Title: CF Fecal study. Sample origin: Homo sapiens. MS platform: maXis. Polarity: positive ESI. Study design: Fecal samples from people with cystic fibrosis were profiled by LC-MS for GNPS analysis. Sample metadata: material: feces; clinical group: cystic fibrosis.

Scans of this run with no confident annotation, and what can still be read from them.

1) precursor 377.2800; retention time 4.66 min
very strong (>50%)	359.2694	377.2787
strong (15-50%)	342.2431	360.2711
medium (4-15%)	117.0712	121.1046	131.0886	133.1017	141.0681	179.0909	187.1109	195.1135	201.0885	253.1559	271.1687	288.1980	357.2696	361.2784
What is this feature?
Ion C22H37N2O3+, likely [M+H]+ of C22H36N2O3; structure open.
Annotated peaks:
- 133.1017 C10H13+
- 187.1109 C13H15O+ (loss of C9H22N2O2)
- 195.1135 C10H15N2O2+ (loss of C12H22O)
- 253.1559 C13H21N2O3+ (loss of C9H16)
- 342.2431 C22H32NO2+ (loss of H2O + NH3)
- 359.2694 C22H35N2O2+ (loss of H2O)
- 377.2787 C22H37N2O3+ precursor

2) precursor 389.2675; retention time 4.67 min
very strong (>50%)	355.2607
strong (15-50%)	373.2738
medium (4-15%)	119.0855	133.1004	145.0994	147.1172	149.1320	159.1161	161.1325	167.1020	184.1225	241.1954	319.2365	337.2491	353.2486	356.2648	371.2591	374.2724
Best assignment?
Ion formula probably C24H37O4+.

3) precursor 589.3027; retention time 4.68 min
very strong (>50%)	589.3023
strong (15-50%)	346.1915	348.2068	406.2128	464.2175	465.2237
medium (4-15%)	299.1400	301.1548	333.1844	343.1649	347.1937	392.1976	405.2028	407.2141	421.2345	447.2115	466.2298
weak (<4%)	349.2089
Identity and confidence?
Ion C33H41N4O6+, likely [M+H]+ of C33H40N4O6; structure open. Likely class: Tetrapyrroles and derivatives.
Candidates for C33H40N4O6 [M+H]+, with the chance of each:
- CC=C1C(=CC2=NC(=Cc3[nH]c(CC4NC(=O)C(CC)=C4C)c(C)c3CCC(=O)O)C(CCC(=O)O)=C2C)NC(=O)C1C (in silico), p=13%
- none of these, p=87%
Annotated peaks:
- 299.1400 C17H19N2O3+
- 301.1548 C17H21N2O3+
- 333.1844 C23H25O2+
- 343.1649 C19H23N2O4+
- 346.1915 C22H24N3O+
- 348.2068 C22H26N3O+
- 392.1976 C23H26N3O3+ (loss of C10H15NO3)
- 405.2028 C21H29N2O6+ (loss of C12H12N2)
- 406.2128 C24H28N3O3+ (loss of C9H13NO3)
- 421.2345 C22H33N2O6+ (loss of C11H8N2)
- 464.2175 C26H30N3O5+ (loss of C7H11NO)
- 465.2237 C26H31N3O5+•
- 589.3023 C33H41N4O6+ precursor

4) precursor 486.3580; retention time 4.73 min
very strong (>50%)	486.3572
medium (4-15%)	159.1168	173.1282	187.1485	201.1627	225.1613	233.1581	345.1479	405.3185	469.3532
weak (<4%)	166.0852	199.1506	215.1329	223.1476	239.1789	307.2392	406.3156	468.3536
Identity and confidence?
Ion formula probably C30H48NO4+.

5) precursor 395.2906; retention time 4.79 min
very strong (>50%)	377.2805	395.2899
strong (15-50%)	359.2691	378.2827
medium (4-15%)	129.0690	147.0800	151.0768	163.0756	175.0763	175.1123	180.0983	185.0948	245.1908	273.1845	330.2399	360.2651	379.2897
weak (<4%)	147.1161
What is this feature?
Ion formula probably C22H39N2O4+. Another ion of the same compound would help confirm this.
Annotated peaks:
- 129.0690 C10H9+
- 147.0800 C10H11O+
- 163.0756 C10H11O2+
- 175.0763 C11H11O2+
- 175.1123 C12H15O+
- 245.1908 C17H25O+ (loss of C5H14N2O3)
- 359.2691 C22H35N2O2+ (loss of 2 H2O)
- 377.2805 C22H37N2O3+ (loss of H2O)
- 395.2899 C22H39N2O4+ precursor

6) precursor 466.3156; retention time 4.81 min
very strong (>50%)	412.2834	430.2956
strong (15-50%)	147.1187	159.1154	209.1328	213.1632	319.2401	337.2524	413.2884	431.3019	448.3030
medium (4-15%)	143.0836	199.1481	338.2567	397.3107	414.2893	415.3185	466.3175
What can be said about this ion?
[M+H]+ of C26H43NO6, probably glycocholic acid, CC(CCC(=O)NCC(=O)O)C1CCC2C3C(O)CC4CC(O)CCC4(C)C3CC(O)C12C. Likely class: Steroids and steroid derivatives.
Candidates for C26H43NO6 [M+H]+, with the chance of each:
- glycocholic acid, CC(CCC(=O)NCC(=O)O)C1CCC2C3C(O)CC4CC(O)CCC4(C)C3CC(O)C12C, p=88%
- none of these, p=12%
Annotated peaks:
- 199.1481 C15H19+
- 209.1328 C16H17+
- 213.1632 C16H21+
- 337.2524 C24H33O+ (loss of C2H11NO5)
- 412.2834 C26H38NO3+ (loss of 3 H2O)
- 430.2956 C26H40NO4+ (loss of 2 H2O)
- 466.3175 C26H44NO6+ precursor

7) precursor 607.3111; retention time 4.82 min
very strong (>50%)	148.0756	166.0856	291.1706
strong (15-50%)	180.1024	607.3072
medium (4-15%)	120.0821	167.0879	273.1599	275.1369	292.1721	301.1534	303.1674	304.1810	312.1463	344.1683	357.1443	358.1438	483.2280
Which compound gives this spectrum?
Ion C33H43N4O7+, likely [M+H]+ of C33H42N4O7; structure open.
Annotated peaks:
- 148.0756 C9H10NO+
- 166.0856 C9H12NO2+
- 180.1024 C10H14NO2+
- 273.1599 C16H21N2O2+
- 291.1706 C16H23N2O3+
- 301.1534 C17H21N2O3+
- 304.1810 C20H22N3+
- 357.1443 C19H21N2O5+
- 358.1438 C23H20NO3+
- 483.2280 C30H31N2O4+ (loss of C3H12N2O3)
- 607.3072 C33H43N4O7+ precursor

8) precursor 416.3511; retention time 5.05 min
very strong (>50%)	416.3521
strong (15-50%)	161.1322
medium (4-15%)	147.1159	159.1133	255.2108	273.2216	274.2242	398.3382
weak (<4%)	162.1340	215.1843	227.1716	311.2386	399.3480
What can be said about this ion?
[M+H]+ of C27H45NO2; probably Tomatidine, CC1CCC2(NC1)OC1CC3C4CCC5CC(O)CCC5(C)C4CCC3(C)C1C2C or a near isomer. Likely class: Steroids and steroid derivatives. A better scan would help confirm this.
Candidates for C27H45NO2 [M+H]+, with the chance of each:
- Tomatidine, CC1CCC2(NC1)OC1CC3C4CCC5CC(O)CCC5(C)C4CCC3(C)C1C2C, p=45%
- CC1=C(CCC(C)CN)OC2CC3C4CCC5CC(O)CCC5(C)C4CCC3(C)C12, p=12%
- COC1CCC2C(CCC3C2CCC2(C)C3CC3OC4(CCC(C)CN4)C(C)C32)C1, p=6%
- none of these, p=37%
Annotated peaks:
- 147.1159 C11H15+
- 161.1322 C12H17+
- 255.2108 C19H27+ (loss of C8H19NO2)
- 273.2216 C19H29O+ (loss of C8H17NO)
- 399.3480 C27H45NO+•
- 416.3521 C27H46NO2+ precursor

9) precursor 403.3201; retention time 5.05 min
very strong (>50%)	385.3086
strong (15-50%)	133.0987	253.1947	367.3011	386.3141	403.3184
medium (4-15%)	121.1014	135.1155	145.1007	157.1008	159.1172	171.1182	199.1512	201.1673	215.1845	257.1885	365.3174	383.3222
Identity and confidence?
Ion formula C26H43O3+; adduct and structure open. A better scan would help confirm this.
Candidates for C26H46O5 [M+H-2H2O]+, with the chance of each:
- CC(CCC(O)CCO)C1CCC2C3C(O)CC4CC(O)CCC4(C)C3CC(O)C12C, p=14%
- none of these, p=86%
Annotated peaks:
- 121.1014 C9H13+
- 145.1007 C11H13+
- 157.1008 C12H13+
- 159.1172 C12H15+
- 257.1885 C18H25O+ (loss of C8H18O2)
- 367.3011 C26H39O+ (loss of 2 H2O)
- 385.3086 C26H41O2+ (loss of H2O)
- 403.3184 C26H43O3+ precursor

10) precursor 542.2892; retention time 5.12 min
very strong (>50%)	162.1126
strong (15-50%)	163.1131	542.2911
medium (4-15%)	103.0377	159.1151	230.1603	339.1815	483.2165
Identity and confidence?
Losses from the precursor: C3H9N to 483.2165. Low-mass fragments fit 162.1126 C7H16NO3+. Formula: undetermined. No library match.

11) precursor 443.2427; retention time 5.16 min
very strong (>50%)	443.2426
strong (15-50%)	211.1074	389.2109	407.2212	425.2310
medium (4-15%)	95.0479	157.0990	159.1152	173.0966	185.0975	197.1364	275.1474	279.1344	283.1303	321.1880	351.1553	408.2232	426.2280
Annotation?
Ion formula C26H35O6+; adduct and structure open.

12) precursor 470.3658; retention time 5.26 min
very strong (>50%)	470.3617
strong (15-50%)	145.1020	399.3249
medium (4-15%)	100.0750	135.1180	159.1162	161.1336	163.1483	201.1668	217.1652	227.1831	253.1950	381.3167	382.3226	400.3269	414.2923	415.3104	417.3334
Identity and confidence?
Ion formula probably C30H48NO3+. A better scan would help confirm this.

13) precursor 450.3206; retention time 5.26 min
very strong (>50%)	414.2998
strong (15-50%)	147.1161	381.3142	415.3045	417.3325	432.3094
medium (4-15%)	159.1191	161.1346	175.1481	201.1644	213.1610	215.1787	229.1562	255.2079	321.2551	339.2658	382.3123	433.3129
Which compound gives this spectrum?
Ion C26H44NO5+, likely [M+H]+ of C26H43NO5; structure open.

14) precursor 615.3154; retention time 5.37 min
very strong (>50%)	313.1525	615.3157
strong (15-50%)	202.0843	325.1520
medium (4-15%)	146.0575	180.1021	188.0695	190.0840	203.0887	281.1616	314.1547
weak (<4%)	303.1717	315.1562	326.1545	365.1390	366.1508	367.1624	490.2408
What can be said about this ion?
Tentatively Urobilinogen, CCC1=C(C)C(Cc2[nH]c(Cc3[nH]c(CC4NC(=O)C(C)=C4CC)c(C)c3CCC(=O)O)c(CCC(=O)O)c2C)NC1=O (C33H44N4O6, [M+Na]+). Likely class: Tetrapyrroles and derivatives.
Candidates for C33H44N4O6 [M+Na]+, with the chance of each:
- Urobilinogen, CCC1=C(C)C(Cc2[nH]c(Cc3[nH]c(CC4NC(=O)C(C)=C4CC)c(C)c3CCC(=O)O)c(CCC(=O)O)c2C)NC1=O, p=54%
- CCC1=C(C)C(Cc2[nH]c(Cc3[nH]c(CC4NC(=O)C(CC)=C4C)c(C)c3CCC(=O)O)c(CCC(=O)O)c2C)NC1=O, p=16%
- none of these, p=30%
Annotated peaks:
- 146.0575 C7H9NNaO+
- 180.1021 C10H14NO2+
- 190.0840 C9H13NNaO2+
- 202.0843 C10H13NNaO2+
- 313.1525 C16H22N2NaO3+
- 615.3157 C33H44N4NaO6+ precursor

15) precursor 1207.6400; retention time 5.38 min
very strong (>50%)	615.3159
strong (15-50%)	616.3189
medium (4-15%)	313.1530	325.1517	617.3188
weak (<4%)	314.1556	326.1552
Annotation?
Ion formula C66H88N8NaO12+; adduct and structure open. Much of the strong signal is not assigned to this ion.

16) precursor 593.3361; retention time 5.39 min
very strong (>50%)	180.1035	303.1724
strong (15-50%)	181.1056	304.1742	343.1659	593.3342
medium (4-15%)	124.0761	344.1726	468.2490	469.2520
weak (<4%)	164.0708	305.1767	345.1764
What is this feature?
Ion formula C33H45N4O6+; adduct and structure open. Likely class: Tetrapyrroles and derivatives.
Annotated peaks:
- 124.0761 C7H10NO+
- 303.1724 C20H21N3+•
- 343.1659 C19H23N2O4+
- 344.1726 C19H24N2O4+•
- 468.2490 C26H34N3O5+ (loss of C7H11NO)
- 593.3342 C33H45N4O6+ precursor

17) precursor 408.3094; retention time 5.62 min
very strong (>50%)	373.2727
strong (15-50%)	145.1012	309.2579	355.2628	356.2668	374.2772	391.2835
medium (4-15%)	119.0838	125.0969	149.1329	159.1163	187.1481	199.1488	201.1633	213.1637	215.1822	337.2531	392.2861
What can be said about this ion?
Tentatively 12-Ketolithocholic acid, CC(CCC(=O)O)C1CCC2C3CCC4CC(O)CCC4(C)C3CC(=O)C12C (C24H38O4, [M+NH4]+). Likely class: Steroids and steroid derivatives.
Candidates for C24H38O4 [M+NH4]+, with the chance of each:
- 12-Ketolithocholic acid, CC(CCC(=O)O)C1CCC2C3CCC4CC(O)CCC4(C)C3CC(=O)C12C, p=56%
- 7beta-Hydroxy-12-oxo-5beta-cholan-24-oic Acid, CC(CCC(=O)O)C1CCC2C3C(O)CC4CCCCC4(C)C3CC(=O)C12C, p=7%
- 3a,7k-chenodeoxy-cholic-acid, CC(CCC(=O)O)C1CCC2C3C(=O)CC4CC(O)CCC4(C)C3CCC12C, p=6%
- none of these, p=31%
Annotated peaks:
- 125.0969 C8H13O+
- 145.1012 C11H13+
- 149.1329 C11H17+
- 159.1163 C12H15+
- 187.1481 C14H19+
- 199.1488 C15H19+
- 201.1633 C15H21+
- 213.1637 C16H21+ (loss of C8H21NO4)
- 309.2579 C23H33+ (loss of CH9NO4)
- 337.2531 C24H33O+ (loss of H9NO3)
- 355.2628 C24H35O2+ (loss of 2 H2O + NH3)
- 373.2727 C24H37O3+ (loss of H2O + NH3)
- 391.2835 C24H39O4+ (loss of NH3)

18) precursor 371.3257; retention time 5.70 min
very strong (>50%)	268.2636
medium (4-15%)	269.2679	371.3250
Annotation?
Ion formula probably C21H43N2O3+.
Annotated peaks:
- 268.2636 C17H34NO+ (loss of C4H9NO2)
- 371.3250 C21H43N2O3+ precursor

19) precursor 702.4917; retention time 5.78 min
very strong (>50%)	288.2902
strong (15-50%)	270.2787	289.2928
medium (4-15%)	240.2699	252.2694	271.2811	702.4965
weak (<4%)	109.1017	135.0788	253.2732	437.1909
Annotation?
Tentative formulas, best first: C39H69NNaO8+ (61% of fragment height); C41H68NO8+ (54% of fragment height). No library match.

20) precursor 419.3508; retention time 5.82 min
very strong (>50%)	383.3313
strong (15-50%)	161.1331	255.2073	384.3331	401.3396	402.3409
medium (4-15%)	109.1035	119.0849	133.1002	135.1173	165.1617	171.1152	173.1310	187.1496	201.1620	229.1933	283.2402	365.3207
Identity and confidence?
Ion formula C27H47O3+; adduct and structure open. A better scan would help confirm this.
Annotated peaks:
- 119.0849 C9H11+
- 133.1002 C10H13+
- 135.1173 C10H15+
- 161.1331 C12H17+
- 365.3207 C27H41+ (loss of 3 H2O)
- 383.3313 C27H43O+ (loss of 2 H2O)
- 401.3396 C27H45O2+ (loss of H2O)

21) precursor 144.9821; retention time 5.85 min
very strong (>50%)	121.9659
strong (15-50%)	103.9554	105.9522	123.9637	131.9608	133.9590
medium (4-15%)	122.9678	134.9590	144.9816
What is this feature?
Likely inorganic or metal-containing ion.

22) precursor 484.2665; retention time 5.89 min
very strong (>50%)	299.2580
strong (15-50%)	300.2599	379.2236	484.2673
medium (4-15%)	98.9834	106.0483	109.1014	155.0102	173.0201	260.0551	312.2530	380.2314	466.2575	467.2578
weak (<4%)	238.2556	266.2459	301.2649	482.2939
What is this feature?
A weak lead: LPS 15:0, C21H42NO9P, [M+H]+.
Annotated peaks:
- 98.9834 H4O4P+
- 109.1014 C8H13+
- 155.0102 C3H8O5P+
- 173.0201 C3H10O6P+
- 299.2580 C18H35O3+ (loss of C3H8NO6P)
- 312.2530 C18H34NO3+ (loss of C3H9O6P)
- 379.2236 C18H36O6P+ (loss of C3H7NO3)
- 466.2575 C21H41NO8P+ (loss of H2O)
- 484.2673 C21H43NO9P+ precursor

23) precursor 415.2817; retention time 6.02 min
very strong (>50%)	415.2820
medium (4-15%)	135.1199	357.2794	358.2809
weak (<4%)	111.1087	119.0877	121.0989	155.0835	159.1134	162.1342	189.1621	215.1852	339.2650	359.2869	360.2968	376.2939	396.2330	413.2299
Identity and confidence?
[M+Na]+ of C24H40O4; probably ChenoDeoxyCholic acid, CC(CCC(=O)O)C1CCC2C3C(O)CC4CC(O)CCC4(C)C3CCC12C or a near isomer.

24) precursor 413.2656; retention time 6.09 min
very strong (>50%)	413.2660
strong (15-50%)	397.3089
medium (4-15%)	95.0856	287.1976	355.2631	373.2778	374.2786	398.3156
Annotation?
Ion C24H38NaO4+, likely [M+Na]+ of C24H38O4; structure open.

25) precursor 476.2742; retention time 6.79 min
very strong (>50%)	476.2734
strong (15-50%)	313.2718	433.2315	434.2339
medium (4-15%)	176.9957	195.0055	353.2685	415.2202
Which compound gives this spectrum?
A weak lead: LPE 16:0, C21H44NO7P, [M+Na]+.
Annotated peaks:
- 415.2202 C19H37NaO6P+ (loss of C2H7NO)
- 433.2315 C19H39NaO7P+ (loss of C2H5N)
- 476.2734 C21H44NNaO7P+ precursor
